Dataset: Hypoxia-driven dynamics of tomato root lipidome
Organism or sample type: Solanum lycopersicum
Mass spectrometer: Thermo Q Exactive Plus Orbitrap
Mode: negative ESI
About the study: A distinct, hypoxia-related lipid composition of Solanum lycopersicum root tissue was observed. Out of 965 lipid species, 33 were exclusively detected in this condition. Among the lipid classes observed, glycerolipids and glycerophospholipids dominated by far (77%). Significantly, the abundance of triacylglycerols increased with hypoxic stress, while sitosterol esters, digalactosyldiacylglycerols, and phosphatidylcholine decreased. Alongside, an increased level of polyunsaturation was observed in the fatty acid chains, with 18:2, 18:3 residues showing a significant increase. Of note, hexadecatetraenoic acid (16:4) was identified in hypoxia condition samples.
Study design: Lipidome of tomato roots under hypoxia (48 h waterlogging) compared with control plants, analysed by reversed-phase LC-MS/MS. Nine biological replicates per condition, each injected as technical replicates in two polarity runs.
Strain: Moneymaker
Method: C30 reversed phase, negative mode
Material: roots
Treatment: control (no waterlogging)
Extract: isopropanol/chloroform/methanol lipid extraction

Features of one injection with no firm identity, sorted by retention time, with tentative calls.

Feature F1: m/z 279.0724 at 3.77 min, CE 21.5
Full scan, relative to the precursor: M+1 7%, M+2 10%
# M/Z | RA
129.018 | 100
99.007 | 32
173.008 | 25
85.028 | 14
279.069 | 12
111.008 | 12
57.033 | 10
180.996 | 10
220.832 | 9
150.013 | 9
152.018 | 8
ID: Ion formula C10H15O9-; adduct and structure open.

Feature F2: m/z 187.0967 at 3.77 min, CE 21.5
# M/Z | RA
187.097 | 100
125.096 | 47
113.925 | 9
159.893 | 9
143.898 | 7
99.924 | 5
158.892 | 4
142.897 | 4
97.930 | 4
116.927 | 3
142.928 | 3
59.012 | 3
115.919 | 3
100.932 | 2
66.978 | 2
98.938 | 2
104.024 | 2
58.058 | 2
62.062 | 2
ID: Reads as inorganic or metal-containing ion. A better scan would help confirm this.

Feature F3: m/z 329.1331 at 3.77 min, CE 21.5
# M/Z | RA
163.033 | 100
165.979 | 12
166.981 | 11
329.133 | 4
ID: Ion C18H21N2O2S-, likely [M-H]- of C18H22N2O2S; structure open.
Fragment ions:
- 329.133 C18H21N2O2S- precursor
- 163.033 C8H7N2S-

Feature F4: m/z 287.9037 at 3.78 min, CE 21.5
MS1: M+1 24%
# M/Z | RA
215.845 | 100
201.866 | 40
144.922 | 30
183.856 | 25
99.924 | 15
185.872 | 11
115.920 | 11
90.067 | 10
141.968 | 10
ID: Reads as inorganic or metal-containing ion.

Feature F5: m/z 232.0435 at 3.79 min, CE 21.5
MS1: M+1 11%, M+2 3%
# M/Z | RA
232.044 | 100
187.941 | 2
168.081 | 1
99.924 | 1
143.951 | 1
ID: Reads as inorganic or metal-containing ion.

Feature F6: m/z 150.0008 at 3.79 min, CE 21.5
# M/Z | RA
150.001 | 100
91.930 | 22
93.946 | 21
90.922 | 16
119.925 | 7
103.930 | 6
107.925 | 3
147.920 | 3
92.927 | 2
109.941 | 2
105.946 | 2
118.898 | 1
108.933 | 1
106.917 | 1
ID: Reads as inorganic or metal-containing ion. The spectrum may be mixed.

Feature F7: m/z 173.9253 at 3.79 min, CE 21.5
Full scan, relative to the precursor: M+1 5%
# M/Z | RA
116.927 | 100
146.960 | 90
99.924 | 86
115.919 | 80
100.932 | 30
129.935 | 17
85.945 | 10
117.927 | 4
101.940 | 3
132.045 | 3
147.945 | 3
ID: Reads as inorganic or metal-containing ion.

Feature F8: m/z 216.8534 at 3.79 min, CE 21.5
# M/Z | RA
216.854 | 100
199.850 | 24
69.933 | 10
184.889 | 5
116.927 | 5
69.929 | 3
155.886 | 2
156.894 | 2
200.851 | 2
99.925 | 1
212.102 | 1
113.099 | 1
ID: Reads as inorganic or metal-containing ion.
